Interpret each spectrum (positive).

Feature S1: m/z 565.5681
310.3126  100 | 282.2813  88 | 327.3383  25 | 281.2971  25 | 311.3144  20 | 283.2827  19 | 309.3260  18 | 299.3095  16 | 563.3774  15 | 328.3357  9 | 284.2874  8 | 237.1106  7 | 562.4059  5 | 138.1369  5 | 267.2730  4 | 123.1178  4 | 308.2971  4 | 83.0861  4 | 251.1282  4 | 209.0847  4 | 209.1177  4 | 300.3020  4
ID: Best ion formula, uncertain: C36H73N2O2+. A better scan would help confirm this. tR 9.6 min.

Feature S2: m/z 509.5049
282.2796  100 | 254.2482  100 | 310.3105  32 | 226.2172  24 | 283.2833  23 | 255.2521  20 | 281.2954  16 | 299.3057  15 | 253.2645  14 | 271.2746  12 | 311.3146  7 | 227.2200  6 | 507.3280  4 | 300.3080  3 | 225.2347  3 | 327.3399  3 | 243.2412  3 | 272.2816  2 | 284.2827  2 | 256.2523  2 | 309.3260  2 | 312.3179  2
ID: [M+H]+ of C32H64N2O2; a weak lead is N-[2-(tetradecanoylamino)ethyl]hexadecanamide, CCCCCCCCCCCCCCCC(=O)NCCNC(=O)CCCCCCCCCCCCC or something close to it. Likely class: Fatty Acyls. Confidence 0.50. tR 9.4 min.
Candidates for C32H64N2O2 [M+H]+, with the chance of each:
0.50 N-[2-(tetradecanoylamino)ethyl]hexadecanamide, CCCCCCCCCCCCCCCC(=O)NCCNC(=O)CCCCCCCCCCCCC
0.50 none of these
Assigned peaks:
310.3105 = C20H40NO+
299.3057 = C18H39N2O+
282.2796 = C18H36NO+
281.2954 = C18H37N2+
271.2746 = C16H35N2O+
254.2482 = C16H32NO+
253.2645 = C16H33N2+
226.2172 = C14H28NO+

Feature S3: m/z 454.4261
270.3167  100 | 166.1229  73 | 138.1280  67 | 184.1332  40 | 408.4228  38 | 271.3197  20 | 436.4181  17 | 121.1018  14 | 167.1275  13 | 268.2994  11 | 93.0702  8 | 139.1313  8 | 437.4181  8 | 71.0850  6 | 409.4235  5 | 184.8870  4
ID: [M+H]+ of C28H55NO3; a weak lead is 10-(octadecylamino)-10-oxodecanoic acid, CCCCCCCCCCCCCCCCCCNC(=O)CCCCCCCCC(=O)O or something close to it. Likely class: Fatty Acyls. Confidence 0.69. tR 7.9 min.
Candidates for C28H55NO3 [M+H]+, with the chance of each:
0.69 10-(octadecylamino)-10-oxodecanoic acid, CCCCCCCCCCCCCCCCCCNC(=O)CCCCCCCCC(=O)O
0.31 none of these
Assigned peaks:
270.3167 = C18H40N+
184.1332 = C10H18NO2+
166.1229 = C10H16NO+
138.1280 = C9H16N+
121.1018 = C9H13+
93.0702 = C7H9+
71.0850 = C5H11+

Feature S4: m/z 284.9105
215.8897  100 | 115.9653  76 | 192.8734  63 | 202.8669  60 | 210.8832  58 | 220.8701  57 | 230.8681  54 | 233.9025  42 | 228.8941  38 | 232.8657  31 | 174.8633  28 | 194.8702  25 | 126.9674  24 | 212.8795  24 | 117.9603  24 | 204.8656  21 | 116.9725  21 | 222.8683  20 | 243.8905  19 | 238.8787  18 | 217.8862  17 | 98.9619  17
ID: Reads as inorganic or metal-containing ion. Confidence 0.80. tR 9.7 min.

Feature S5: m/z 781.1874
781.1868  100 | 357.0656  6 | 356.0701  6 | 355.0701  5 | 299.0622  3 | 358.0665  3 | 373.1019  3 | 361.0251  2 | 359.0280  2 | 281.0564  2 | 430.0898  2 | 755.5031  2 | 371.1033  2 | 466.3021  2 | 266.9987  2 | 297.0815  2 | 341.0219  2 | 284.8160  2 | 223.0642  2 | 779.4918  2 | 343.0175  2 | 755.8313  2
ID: Reads as siloxane background ion. A better scan would help confirm this. Confidence 0.93. tR 8.7 min.

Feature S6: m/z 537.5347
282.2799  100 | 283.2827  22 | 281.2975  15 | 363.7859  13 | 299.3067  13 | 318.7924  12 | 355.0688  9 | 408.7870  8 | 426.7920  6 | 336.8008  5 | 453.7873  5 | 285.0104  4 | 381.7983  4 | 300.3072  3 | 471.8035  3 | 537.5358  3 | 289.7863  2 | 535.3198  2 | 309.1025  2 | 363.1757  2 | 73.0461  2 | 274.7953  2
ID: [M+H]+ of C34H68N2O2; a weak lead is N-[2-(hexadecanoylamino)ethyl]hexadecanamide, CCCCCCCCCCCCCCCC(=O)NCCNC(=O)CCCCCCCCCCCCCCC or something close to it. Confidence 0.65. tR 9.5 min.
Candidates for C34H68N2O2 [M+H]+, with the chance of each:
0.65 N-[2-(hexadecanoylamino)ethyl]hexadecanamide, CCCCCCCCCCCCCCCC(=O)NCCNC(=O)CCCCCCCCCCCCCCC
0.35 none of these
Assigned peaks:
537.5358 = precursor
299.3067 = C18H39N2O+
282.2799 = C18H36NO+

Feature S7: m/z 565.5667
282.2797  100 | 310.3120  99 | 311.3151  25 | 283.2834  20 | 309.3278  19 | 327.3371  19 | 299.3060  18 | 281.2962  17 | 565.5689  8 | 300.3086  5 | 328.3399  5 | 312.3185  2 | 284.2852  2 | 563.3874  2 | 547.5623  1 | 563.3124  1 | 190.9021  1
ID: [M+H]+ of C36H72N2O2; probably N-[2-(hexadecanoylamino)ethyl]octadecanamide, CCCCCCCCCCCCCCCCCC(=O)NCCNC(=O)CCCCCCCCCCCCCCC or a near isomer. Likely class: Fatty Acyls. Confidence 0.73. tR 9.7 min.
Candidates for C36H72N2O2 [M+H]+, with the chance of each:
0.73 N-[2-(hexadecanoylamino)ethyl]octadecanamide, CCCCCCCCCCCCCCCCCC(=O)NCCNC(=O)CCCCCCCCCCCCCCC
0.27 none of these
Assigned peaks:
565.5689 = precursor
327.3371 = C20H43N2O+
310.3120 = C20H40NO+
309.3278 = C20H41N2+
299.3060 = C18H39N2O+
282.2797 = C18H36NO+
281.2962 = C18H37N2+

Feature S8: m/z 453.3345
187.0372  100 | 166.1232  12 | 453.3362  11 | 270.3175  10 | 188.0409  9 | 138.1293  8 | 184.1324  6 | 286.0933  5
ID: Best ion formula, uncertain: C28H46NaO3+. Another ion of the same compound would help confirm this. Confidence 0.70. tR 8.8 min.
Assigned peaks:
453.3362 = precursor
187.0372 = C9H8NaO3+

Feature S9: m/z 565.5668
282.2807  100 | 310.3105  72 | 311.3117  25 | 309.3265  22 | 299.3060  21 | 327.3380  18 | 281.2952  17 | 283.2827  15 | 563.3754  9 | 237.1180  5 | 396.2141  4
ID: [M+H]+ of C36H72N2O2; probably N-[2-(hexadecanoylamino)ethyl]octadecanamide, CCCCCCCCCCCCCCCCCC(=O)NCCNC(=O)CCCCCCCCCCCCCCC or a near isomer. Confidence 0.73. tR 9.6 min.
Candidates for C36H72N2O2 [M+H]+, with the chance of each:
0.73 N-[2-(hexadecanoylamino)ethyl]octadecanamide, CCCCCCCCCCCCCCCCCC(=O)NCCNC(=O)CCCCCCCCCCCCCCC
0.27 none of these
Assigned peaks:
327.3380 = C20H43N2O+
310.3105 = C20H40NO+
309.3265 = C20H41N2+
299.3060 = C18H39N2O+
282.2807 = C18H36NO+
281.2952 = C18H37N2+

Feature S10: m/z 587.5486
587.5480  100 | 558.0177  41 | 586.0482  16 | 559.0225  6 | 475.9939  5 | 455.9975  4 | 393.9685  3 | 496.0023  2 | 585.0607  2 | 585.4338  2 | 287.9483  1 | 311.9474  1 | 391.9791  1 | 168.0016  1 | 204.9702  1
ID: Composition C36H72N2NaO2+; not identified further. Another ion of the same compound would help confirm this. tR 9.7 min.

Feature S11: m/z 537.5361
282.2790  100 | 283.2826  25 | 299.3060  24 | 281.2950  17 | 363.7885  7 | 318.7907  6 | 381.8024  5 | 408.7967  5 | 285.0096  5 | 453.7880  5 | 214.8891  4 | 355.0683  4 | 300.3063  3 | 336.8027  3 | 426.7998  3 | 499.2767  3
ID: [M+H]+ of C34H68N2O2; a weak lead is N-[2-(hexadecanoylamino)ethyl]hexadecanamide, CCCCCCCCCCCCCCCC(=O)NCCNC(=O)CCCCCCCCCCCCCCC or something close to it. Likely class: Fatty Acyls. Confidence 0.65. tR 9.0 min.
Candidates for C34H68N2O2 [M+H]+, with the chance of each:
0.65 N-[2-(hexadecanoylamino)ethyl]hexadecanamide, CCCCCCCCCCCCCCCC(=O)NCCNC(=O)CCCCCCCCCCCCCCC
0.35 none of these
Assigned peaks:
299.3060 = C18H39N2O+
282.2790 = C18H36NO+
281.2950 = C18H37N2+

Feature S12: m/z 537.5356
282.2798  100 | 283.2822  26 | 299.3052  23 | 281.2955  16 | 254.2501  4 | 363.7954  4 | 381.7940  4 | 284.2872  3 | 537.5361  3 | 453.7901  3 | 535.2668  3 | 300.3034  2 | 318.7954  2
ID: [M+H]+ of C34H68N2O2; a weak lead is N-[2-(hexadecanoylamino)ethyl]hexadecanamide, CCCCCCCCCCCCCCCC(=O)NCCNC(=O)CCCCCCCCCCCCCCC or something close to it. Confidence 0.67. tR 8.4 min.
Candidates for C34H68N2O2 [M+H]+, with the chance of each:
0.67 N-[2-(hexadecanoylamino)ethyl]hexadecanamide, CCCCCCCCCCCCCCCC(=O)NCCNC(=O)CCCCCCCCCCCCCCC
0.33 none of these
Assigned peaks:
537.5361 = precursor
282.2798 = C18H36NO+
281.2955 = C18H37N2+

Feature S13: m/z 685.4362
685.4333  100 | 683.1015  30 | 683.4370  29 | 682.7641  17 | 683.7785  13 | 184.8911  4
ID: Composition C42H63NaO4P+; not identified further. Another ion of the same compound would help confirm this. tR 8.0 min.

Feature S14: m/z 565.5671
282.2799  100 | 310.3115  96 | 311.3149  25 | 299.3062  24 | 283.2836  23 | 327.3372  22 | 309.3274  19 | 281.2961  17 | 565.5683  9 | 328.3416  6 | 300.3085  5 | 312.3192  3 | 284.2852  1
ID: [M+H]+ of C36H72N2O2; probably N-[2-(hexadecanoylamino)ethyl]octadecanamide, CCCCCCCCCCCCCCCCCC(=O)NCCNC(=O)CCCCCCCCCCCCCCC or a near isomer. Likely class: Fatty Acyls. Confidence 0.73. tR 9.7 min.
Candidates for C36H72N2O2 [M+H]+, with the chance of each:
0.73 N-[2-(hexadecanoylamino)ethyl]octadecanamide, CCCCCCCCCCCCCCCCCC(=O)NCCNC(=O)CCCCCCCCCCCCCCC
0.27 none of these
Assigned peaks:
565.5683 = precursor
327.3372 = C20H43N2O+
310.3115 = C20H40NO+
309.3274 = C20H41N2+
299.3062 = C18H39N2O+
282.2799 = C18H36NO+
281.2961 = C18H37N2+

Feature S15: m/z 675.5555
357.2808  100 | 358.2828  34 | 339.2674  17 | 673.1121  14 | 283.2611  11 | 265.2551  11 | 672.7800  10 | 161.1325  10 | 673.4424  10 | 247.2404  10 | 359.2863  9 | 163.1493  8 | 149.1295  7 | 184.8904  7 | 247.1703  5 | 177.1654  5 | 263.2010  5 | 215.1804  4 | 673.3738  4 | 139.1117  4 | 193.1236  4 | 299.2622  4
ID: C42H75O6+; most likely C42H74O6 as [M+H]+. No structure assigned. A better scan would help confirm this. Confidence 0.74. tR 8.5 min.
Candidates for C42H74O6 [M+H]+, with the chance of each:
0.06 CCCCCCC(O)CCCCCCCCCCC(=O)OC1CCC2(C)C(CCC3C2CC(O)C2(C)C(C(C)CCC(=O)O)CCC32)C1 (in silico)
0.04 CCCCCCC(O)CCCCCCCCCCC(=O)OC1CCC2(C)C(C1)CC(O)C1C2CCC2(C)C(C(C)CCC(=O)O)CCC12 (in silico)
0.90 none of these
Assigned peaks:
357.2808 = C24H37O2+
263.2010 = C17H27O2+
247.1703 = C16H23O2+
215.1804 = C16H23+
193.1236 = C12H17O2+
163.1493 = C12H19+
161.1325 = C12H17+
139.1117 = C9H15O+

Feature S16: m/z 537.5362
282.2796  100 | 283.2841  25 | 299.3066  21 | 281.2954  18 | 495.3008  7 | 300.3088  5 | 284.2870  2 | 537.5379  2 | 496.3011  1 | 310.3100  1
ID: [M+H]+ of C34H68N2O2; a weak lead is N-[2-(hexadecanoylamino)ethyl]hexadecanamide, CCCCCCCCCCCCCCCC(=O)NCCNC(=O)CCCCCCCCCCCCCCC or something close to it. Likely class: Fatty Acyls. Confidence 0.68. tR 7.9 min.
Candidates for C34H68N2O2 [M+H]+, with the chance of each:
0.68 N-[2-(hexadecanoylamino)ethyl]hexadecanamide, CCCCCCCCCCCCCCCC(=O)NCCNC(=O)CCCCCCCCCCCCCCC
0.32 none of these
Assigned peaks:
537.5379 = precursor
299.3066 = C18H39N2O+
282.2796 = C18H36NO+
281.2954 = C18H37N2+

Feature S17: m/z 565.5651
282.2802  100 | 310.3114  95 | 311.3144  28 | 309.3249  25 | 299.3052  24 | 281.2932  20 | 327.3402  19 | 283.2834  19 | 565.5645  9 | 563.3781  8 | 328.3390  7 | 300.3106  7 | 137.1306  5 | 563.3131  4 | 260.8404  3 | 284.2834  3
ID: [M+H]+ of C36H72N2O2; a weak lead is N-[2-(hexadecanoylamino)ethyl]octadecanamide, CCCCCCCCCCCCCCCCCC(=O)NCCNC(=O)CCCCCCCCCCCCCCC or something close to it. A better scan would help confirm this. Confidence 0.50. tR 9.7 min.
Candidates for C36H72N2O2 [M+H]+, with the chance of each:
0.50 N-[2-(hexadecanoylamino)ethyl]octadecanamide, CCCCCCCCCCCCCCCCCC(=O)NCCNC(=O)CCCCCCCCCCCCCCC
0.50 none of these
Assigned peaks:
565.5645 = precursor
310.3114 = C20H40NO+
282.2802 = C18H36NO+

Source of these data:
Sample: a blank or control run
